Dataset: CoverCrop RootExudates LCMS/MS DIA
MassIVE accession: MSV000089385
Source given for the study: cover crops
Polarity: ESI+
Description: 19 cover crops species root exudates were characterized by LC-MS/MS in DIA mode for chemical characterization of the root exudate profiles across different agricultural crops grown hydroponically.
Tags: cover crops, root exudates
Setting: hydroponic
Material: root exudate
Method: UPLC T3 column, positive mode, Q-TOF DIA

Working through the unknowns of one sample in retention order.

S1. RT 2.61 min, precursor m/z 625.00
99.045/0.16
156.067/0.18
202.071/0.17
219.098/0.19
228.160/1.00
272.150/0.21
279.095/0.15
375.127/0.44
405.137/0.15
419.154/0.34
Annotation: Likely inorganic or metal-containing ion. This scan alone may not settle the call.

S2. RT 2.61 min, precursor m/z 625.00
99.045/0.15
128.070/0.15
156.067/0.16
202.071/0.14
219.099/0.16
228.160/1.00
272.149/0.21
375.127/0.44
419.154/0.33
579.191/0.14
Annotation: Likely inorganic or metal-containing ion. This scan alone may not settle the call.

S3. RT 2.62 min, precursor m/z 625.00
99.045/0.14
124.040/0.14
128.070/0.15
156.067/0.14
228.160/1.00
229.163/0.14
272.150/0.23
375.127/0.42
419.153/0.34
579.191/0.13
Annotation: Likely inorganic or metal-containing ion. This scan alone may not settle the call.

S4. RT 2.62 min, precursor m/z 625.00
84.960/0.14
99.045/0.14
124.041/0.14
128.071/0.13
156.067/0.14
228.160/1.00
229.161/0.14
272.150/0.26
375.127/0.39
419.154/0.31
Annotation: Likely inorganic or metal-containing ion. This scan alone may not settle the call.

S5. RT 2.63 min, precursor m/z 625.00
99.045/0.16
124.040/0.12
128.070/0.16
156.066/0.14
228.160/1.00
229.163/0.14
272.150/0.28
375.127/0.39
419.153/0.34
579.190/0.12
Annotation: Likely inorganic or metal-containing ion. This scan alone may not settle the call.

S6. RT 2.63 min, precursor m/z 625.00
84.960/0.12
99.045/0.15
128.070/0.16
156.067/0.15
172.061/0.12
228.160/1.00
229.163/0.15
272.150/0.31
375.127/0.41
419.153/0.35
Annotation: Likely inorganic or metal-containing ion. This scan alone may not settle the call.

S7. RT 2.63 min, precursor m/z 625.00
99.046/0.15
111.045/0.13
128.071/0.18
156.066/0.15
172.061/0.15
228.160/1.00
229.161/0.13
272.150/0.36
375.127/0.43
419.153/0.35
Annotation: Likely inorganic or metal-containing ion. This scan alone may not settle the call.

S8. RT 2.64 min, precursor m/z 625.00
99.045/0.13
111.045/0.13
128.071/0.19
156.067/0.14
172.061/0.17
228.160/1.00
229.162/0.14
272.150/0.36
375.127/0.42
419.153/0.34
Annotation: Likely inorganic or metal-containing ion. This scan alone may not settle the call.

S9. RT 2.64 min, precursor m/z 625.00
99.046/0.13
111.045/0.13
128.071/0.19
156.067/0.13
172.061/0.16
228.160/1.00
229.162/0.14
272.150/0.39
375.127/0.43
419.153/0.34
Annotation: Likely inorganic or metal-containing ion. This scan alone may not settle the call.

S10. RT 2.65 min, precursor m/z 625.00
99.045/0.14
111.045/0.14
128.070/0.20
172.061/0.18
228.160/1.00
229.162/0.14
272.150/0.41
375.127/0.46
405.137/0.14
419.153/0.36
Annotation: Likely inorganic or metal-containing ion. This scan alone may not settle the call.

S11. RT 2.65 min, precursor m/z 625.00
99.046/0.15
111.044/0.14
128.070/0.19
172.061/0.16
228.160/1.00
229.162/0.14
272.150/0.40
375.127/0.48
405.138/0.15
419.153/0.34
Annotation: Likely inorganic or metal-containing ion. This scan alone may not settle the call.

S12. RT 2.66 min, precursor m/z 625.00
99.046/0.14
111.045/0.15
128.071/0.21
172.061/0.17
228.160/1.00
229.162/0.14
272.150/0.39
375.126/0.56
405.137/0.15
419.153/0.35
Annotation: Likely inorganic or metal-containing ion. This scan alone may not settle the call.

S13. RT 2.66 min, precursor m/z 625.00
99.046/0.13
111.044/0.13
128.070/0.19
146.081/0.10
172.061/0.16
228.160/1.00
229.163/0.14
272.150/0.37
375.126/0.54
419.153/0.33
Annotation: Likely inorganic or metal-containing ion. This scan alone may not settle the call.

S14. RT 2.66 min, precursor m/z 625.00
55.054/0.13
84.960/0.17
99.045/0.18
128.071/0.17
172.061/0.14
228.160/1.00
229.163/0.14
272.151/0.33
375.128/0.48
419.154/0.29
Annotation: Likely inorganic or metal-containing ion. This scan alone may not settle the call.

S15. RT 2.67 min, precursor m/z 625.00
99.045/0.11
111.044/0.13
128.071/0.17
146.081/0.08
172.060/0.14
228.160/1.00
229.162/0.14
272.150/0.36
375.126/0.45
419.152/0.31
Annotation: Likely inorganic or metal-containing ion. This scan alone may not settle the call.

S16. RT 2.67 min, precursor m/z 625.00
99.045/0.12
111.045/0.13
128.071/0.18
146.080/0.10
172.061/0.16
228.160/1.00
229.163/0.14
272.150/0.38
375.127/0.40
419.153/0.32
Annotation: Likely inorganic or metal-containing ion. This scan alone may not settle the call.

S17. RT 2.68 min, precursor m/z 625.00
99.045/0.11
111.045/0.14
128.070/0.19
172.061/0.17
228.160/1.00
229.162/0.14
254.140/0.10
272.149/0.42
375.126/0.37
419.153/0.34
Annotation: Likely inorganic or metal-containing ion. This scan alone may not settle the call.

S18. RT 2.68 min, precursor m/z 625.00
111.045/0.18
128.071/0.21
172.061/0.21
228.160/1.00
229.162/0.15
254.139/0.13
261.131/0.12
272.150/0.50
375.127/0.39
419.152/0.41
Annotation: Likely inorganic or metal-containing ion. This scan alone may not settle the call.

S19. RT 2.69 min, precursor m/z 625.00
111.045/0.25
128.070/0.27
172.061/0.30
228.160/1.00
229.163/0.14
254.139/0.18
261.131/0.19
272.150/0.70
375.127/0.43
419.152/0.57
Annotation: Likely inorganic or metal-containing ion. This scan alone may not settle the call.

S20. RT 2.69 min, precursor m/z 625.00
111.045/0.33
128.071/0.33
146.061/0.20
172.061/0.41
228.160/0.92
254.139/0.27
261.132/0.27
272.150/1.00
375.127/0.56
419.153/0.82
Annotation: Likely inorganic or metal-containing ion. This scan alone may not settle the call.

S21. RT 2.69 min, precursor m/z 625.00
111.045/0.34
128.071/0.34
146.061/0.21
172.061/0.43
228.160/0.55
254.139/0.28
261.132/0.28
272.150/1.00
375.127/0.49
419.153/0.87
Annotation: Likely inorganic or metal-containing ion. This scan alone may not settle the call.

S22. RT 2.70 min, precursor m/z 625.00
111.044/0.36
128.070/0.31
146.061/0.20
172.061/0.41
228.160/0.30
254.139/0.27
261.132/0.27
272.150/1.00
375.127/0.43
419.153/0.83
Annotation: Likely inorganic or metal-containing ion. This scan alone may not settle the call.

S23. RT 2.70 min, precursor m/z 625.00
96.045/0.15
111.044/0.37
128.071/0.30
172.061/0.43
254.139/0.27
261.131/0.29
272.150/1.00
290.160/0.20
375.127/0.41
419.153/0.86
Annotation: Likely inorganic or metal-containing ion. This scan alone may not settle the call.

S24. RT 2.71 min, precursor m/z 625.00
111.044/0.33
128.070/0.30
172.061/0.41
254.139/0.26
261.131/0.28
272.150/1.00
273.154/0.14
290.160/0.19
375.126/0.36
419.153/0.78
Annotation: Likely inorganic or metal-containing ion. This scan alone may not settle the call.

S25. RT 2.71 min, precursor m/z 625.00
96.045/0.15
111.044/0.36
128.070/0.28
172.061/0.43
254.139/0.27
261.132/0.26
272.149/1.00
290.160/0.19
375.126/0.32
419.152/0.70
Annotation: Likely inorganic or metal-containing ion. This scan alone may not settle the call.

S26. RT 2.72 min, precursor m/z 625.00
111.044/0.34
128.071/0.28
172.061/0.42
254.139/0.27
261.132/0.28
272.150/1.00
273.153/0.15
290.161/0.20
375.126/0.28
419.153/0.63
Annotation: Likely inorganic or metal-containing ion. This scan alone may not settle the call.

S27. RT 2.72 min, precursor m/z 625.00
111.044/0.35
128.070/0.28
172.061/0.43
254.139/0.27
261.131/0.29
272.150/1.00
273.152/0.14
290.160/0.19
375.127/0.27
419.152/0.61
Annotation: Likely inorganic or metal-containing ion. This scan alone may not settle the call.

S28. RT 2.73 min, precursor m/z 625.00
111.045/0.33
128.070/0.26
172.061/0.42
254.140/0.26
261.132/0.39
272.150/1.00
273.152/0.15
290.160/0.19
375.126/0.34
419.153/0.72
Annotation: Likely inorganic or metal-containing ion. This scan alone may not settle the call.

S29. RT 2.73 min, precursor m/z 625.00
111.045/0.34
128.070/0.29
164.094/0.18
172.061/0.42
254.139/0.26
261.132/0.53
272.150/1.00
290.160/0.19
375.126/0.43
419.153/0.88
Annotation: Likely inorganic or metal-containing ion. This scan alone may not settle the call.

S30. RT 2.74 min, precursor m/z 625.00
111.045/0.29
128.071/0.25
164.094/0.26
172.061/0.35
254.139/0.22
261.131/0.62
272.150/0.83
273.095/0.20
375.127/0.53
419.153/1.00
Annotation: Likely inorganic or metal-containing ion. This scan alone may not settle the call.

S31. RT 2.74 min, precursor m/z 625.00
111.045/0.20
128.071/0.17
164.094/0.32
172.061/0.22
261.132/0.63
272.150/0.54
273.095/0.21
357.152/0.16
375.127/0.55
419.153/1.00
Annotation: Likely inorganic or metal-containing ion. This scan alone may not settle the call.

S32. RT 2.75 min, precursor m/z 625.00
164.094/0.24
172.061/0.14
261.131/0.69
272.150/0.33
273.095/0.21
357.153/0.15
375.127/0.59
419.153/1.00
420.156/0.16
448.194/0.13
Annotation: Likely inorganic or metal-containing ion. This scan alone may not settle the call.

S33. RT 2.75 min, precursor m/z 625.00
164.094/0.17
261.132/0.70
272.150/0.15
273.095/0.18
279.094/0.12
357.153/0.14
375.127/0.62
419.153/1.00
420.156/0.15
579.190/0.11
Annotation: Likely inorganic or metal-containing ion. This scan alone may not settle the call.

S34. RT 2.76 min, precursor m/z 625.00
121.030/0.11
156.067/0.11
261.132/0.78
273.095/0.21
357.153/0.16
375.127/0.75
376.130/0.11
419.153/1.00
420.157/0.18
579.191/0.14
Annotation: Likely inorganic or metal-containing ion. This scan alone may not settle the call.
